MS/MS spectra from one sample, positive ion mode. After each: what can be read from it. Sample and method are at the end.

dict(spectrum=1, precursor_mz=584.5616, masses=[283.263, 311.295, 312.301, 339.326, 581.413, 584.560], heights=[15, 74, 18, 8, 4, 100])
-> Ion formula probably C36H74NO4+. Retention time: 7.6 min.
Possible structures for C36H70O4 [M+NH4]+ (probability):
2-hexadecanoyloxypropyl heptadecanoate, CCCCCCCCCCCCCCCCC(=O)OCC(C)OC(=O)CCCCCCCCCCCCCCC: 3%
ethyl 12-hexadecanoyloxyoctadecanoate, CCCCCCCCCCCCCCCC(=O)OC(CCCCCC)CCCCCCCCCCC(=O)OCC: 3%
3-hexadecanoyloxybutyl hexadecanoate, CCCCCCCCCCCCCCCC(=O)OCCC(C)OC(=O)CCCCCCCCCCCCCCC: 3%
2-hexadecanoyloxyethyl octadecanoate, CCCCCCCCCCCCCCCCCC(=O)OCCOC(=O)CCCCCCCCCCCCCCC: 3%
something else: 88%

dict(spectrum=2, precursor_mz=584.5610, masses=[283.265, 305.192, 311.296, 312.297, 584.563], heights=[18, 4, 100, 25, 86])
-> Ion formula probably C36H74NO4+. Retention time: 7.0 min.
Possible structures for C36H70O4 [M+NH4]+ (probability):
3-hexadecanoyloxybutyl hexadecanoate, CCCCCCCCCCCCCCCC(=O)OCCC(C)OC(=O)CCCCCCCCCCCCCCC: 7%
2-hexadecanoyloxyethyl octadecanoate, CCCCCCCCCCCCCCCCCC(=O)OCCOC(=O)CCCCCCCCCCCCCCC: 5%
ethyl 12-hexadecanoyloxyoctadecanoate, CCCCCCCCCCCCCCCC(=O)OC(CCCCCC)CCCCCCCCCCC(=O)OCC: 4%
1-tridecanoyloxydecyl tridecanoate, CCCCCCCCCCCCC(=O)OC(CCCCCCCCC)OC(=O)CCCCCCCCCCCC: 3%
dipentadecan-7-yl hexanedioate, CCCCCCCCC(CCCCCC)OC(=O)CCCCC(=O)OC(CCCCCC)CCCCCCCC: 3%
something else: 78%

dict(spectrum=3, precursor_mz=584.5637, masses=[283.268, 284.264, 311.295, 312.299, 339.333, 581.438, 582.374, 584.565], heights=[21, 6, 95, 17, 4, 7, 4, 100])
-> Ion formula probably C36H74NO4+. Retention time: 7.0 min.

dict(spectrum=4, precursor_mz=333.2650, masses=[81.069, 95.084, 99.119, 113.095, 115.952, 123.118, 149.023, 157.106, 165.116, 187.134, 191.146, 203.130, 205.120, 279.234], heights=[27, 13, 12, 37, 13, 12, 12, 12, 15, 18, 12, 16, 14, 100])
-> Neutral losses: 3 H2O to 279.234. Ion formula probably C18H37O5+. A better scan would help confirm this. Retention time: 3.7 min.

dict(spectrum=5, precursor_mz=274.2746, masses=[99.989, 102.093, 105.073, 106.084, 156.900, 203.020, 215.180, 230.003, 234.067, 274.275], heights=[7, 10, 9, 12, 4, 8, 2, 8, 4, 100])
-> Ion formula probably C16H36NO2+. Retention time: 3.7 min.

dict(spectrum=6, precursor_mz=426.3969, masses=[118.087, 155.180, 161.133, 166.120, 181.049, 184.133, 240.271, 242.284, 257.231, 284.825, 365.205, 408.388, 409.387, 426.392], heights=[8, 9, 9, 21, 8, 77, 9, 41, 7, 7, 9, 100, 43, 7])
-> Neutral losses: H2O to 408.388. Ion formula probably C26H52NO3+. A better scan would help confirm this. Retention time: 7.2 min.

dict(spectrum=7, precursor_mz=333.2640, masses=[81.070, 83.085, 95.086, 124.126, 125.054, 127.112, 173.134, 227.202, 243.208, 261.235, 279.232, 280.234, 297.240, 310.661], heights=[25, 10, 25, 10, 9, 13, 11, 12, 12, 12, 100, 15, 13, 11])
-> Neutral losses: 3 H2O to 279.232. Assigned ions: 279.232 C18H31O2+, 227.202 C14H27O2+, 127.112 C8H15O+, 81.070 C6H9+. Ion formula probably C18H37O5+. Retention time: 3.7 min.

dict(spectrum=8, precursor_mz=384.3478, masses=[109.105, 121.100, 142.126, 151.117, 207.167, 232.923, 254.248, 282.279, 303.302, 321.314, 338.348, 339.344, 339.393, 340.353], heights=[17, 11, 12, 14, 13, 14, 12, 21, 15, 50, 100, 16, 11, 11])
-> Fragment formulas: 321.314 C22H41O+, 282.279 C18H36NO+, 254.248 C16H32NO+, 121.100 C9H13+. Ion formula probably C23H46NO3+. Retention time: 7.1 min.

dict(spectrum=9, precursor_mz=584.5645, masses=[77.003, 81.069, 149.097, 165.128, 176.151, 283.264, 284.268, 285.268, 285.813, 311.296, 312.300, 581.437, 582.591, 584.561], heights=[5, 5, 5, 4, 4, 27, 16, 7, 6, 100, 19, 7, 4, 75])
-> Ion formula probably C36H74NO4+. A better scan would help confirm this. Retention time: 6.9 min.

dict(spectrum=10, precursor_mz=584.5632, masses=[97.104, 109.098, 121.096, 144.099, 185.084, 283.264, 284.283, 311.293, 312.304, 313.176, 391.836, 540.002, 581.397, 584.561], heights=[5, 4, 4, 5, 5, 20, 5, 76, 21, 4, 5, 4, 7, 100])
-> Ion formula probably C36H74NO4+. Likely class: Fatty Acyls. Retention time: 6.9 min.

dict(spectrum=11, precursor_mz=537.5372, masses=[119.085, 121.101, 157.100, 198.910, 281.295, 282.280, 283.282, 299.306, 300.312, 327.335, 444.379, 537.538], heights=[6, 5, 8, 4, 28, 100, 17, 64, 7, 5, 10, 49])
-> [M+H]+ of C34H68N2O2; a weak lead is N-[2-(hexadecanoylamino)ethyl]hexadecanamide, CCCCCCCCCCCCCCCC(=O)NCCNC(=O)CCCCCCCCCCCCCCC or something close to it. Likely class: Fatty Acyls. Retention time: 7.1 min.
Possible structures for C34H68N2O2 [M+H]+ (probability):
N-[2-(hexadecanoylamino)ethyl]hexadecanamide, CCCCCCCCCCCCCCCC(=O)NCCNC(=O)CCCCCCCCCCCCCCC: 63%
something else: 37%

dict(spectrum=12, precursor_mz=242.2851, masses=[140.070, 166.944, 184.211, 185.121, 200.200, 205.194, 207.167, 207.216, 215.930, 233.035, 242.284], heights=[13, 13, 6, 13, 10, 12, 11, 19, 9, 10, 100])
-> Ion formula probably C16H36N+. Retention time: 4.7 min.

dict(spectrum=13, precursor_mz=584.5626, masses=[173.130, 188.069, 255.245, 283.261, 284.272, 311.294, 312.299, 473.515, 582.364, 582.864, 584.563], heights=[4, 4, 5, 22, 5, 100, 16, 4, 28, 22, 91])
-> Ion formula probably C36H74NO4+. A better scan would help confirm this. Retention time: 7.1 min.

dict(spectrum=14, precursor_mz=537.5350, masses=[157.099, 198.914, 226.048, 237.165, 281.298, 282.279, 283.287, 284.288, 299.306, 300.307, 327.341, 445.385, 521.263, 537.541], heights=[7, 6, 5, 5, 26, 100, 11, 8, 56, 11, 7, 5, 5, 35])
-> Ion formula probably C34H69N2O2+. The call may need more than this one scan. Retention time: 7.1 min.
Possible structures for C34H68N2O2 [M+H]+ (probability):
N-[2-(hexadecanoylamino)ethyl]hexadecanamide, CCCCCCCCCCCCCCCC(=O)NCCNC(=O)CCCCCCCCCCCCCCC: 48%
something else: 52%

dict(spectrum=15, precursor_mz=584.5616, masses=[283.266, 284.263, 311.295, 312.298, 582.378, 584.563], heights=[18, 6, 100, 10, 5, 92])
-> Ion formula probably C36H74NO4+. Retention time: 7.7 min.

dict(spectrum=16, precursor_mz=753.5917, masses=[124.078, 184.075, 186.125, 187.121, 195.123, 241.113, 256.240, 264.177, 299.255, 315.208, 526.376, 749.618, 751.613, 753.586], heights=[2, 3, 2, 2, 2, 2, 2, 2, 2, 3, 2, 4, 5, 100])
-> Ion formula probably C43H82N2O6P+. Retention time: 7.3 min.

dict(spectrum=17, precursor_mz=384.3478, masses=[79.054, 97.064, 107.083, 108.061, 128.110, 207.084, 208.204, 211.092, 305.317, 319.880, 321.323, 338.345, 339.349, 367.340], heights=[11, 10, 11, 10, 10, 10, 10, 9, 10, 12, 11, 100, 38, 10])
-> Ion formula probably C23H46NO3+. Retention time: 7.1 min.

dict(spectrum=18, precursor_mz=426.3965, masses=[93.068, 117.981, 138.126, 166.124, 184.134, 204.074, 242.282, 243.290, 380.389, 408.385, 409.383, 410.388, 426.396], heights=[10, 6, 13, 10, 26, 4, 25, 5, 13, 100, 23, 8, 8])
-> Neutral losses: H2O to 408.385, CH2O2 to 380.389. Ion formula probably C26H52NO3+. A better scan would help confirm this. Retention time: 7.2 min.

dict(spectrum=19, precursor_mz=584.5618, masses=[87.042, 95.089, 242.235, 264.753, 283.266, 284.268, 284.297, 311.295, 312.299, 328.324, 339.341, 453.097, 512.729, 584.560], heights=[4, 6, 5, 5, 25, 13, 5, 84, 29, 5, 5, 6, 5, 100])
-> Ion formula probably C36H74NO4+. A better scan would help confirm this. Retention time: 7.0 min.
Possible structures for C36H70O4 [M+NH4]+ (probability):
3-hexadecanoyloxybutyl hexadecanoate, CCCCCCCCCCCCCCCC(=O)OCCC(C)OC(=O)CCCCCCCCCCCCCCC: 4%
2-hexadecanoyloxyethyl octadecanoate, CCCCCCCCCCCCCCCCCC(=O)OCCOC(=O)CCCCCCCCCCCCCCC: 3%
ethyl 12-hexadecanoyloxyoctadecanoate, CCCCCCCCCCCCCCCC(=O)OC(CCCCCC)CCCCCCCCCCC(=O)OCC: 3%
something else: 90%

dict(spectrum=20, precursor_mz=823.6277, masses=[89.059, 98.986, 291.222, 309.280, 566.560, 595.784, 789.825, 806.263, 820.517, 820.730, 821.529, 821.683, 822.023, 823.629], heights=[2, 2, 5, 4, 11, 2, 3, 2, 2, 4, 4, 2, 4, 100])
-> Ion formula probably C46H88NaO10+. This ion alone may not settle the call. Retention time: 6.8 min.

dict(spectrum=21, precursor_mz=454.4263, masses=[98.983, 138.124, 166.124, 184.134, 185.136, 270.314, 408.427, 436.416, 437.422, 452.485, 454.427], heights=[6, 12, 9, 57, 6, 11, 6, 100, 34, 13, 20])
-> Neutral losses: H2O to 436.416. Assigned ions: 436.416 C28H54NO2+, 270.314 C18H40N+, 184.134 C10H18NO2+. [M+H]+ of C28H55NO3; a weak lead is 10-(octadecylamino)-10-oxodecanoic acid, CCCCCCCCCCCCCCCCCCNC(=O)CCCCCCCCC(=O)O or something close to it. Retention time: 7.8 min.
Possible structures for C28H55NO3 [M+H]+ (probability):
10-(octadecylamino)-10-oxodecanoic acid, CCCCCCCCCCCCCCCCCCNC(=O)CCCCCCCCC(=O)O: 65%
something else: 35%

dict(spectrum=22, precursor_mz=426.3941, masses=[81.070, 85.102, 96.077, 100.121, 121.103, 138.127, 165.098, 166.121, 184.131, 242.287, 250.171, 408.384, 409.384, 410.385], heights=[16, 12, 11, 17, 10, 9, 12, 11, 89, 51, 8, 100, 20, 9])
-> Neutral losses: H2O to 408.384. Ion formula probably C26H52NO3+. A better scan would help confirm this. Some main peaks are unassigned, so the spectrum may be mixed. Retention time: 7.3 min.

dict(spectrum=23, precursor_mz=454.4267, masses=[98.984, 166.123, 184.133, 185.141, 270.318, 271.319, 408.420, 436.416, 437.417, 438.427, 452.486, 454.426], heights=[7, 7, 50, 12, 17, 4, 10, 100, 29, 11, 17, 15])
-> Neutral losses: H2O to 436.416, CH2O2 to 408.420. [M+H]+ of C28H55NO3; a weak lead is 10-(octadecylamino)-10-oxodecanoic acid, CCCCCCCCCCCCCCCCCCNC(=O)CCCCCCCCC(=O)O or something close to it. Likely class: Fatty Acyls. Retention time: 7.9 min.
Possible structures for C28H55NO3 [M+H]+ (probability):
10-(octadecylamino)-10-oxodecanoic acid, CCCCCCCCCCCCCCCCCCNC(=O)CCCCCCCCC(=O)O: 65%
something else: 35%

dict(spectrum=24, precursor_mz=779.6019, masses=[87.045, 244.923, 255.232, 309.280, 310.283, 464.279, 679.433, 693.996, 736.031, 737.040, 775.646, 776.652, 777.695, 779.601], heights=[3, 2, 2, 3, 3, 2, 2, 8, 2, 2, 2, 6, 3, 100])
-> No formula scored well. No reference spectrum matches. Retention time: 7.8 min.

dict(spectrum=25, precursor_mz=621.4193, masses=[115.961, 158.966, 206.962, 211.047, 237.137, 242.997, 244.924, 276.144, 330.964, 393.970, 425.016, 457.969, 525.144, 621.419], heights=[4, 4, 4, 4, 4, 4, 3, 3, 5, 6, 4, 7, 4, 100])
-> Ion formula probably C30H62NaO11+. This ion alone may not settle the call. Retention time: 3.9 min.

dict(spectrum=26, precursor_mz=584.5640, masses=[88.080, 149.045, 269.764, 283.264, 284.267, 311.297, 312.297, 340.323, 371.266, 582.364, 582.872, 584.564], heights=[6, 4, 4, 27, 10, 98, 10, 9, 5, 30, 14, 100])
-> Ion formula probably C36H74NO4+. A better scan would help confirm this. Retention time: 7.1 min.

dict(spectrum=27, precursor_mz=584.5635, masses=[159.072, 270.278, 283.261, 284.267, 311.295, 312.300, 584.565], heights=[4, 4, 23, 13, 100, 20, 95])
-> Ion formula probably C36H74NO4+. Retention time: 7.6 min.

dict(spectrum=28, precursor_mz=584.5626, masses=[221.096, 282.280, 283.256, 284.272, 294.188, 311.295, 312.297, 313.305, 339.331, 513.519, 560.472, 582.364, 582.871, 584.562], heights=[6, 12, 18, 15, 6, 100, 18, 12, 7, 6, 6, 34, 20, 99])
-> Ion formula probably C36H74NO4+. Retention time: 7.1 min.

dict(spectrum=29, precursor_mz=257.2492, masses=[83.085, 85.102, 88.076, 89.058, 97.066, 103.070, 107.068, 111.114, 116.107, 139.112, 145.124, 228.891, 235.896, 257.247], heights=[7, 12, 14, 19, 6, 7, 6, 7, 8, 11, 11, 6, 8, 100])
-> The ion is C16H33O2+. A better scan would help confirm this. Retention time: 6.9 min.

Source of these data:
Organism: Homo sapiens
MS platform: maXis
Preparation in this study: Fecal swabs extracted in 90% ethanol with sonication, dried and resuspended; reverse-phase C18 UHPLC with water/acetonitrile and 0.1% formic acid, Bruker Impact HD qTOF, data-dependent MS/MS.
Extract: 90% ethanol
Material: feces (swab extract)
Project: AMG 500 09202016
Keywords: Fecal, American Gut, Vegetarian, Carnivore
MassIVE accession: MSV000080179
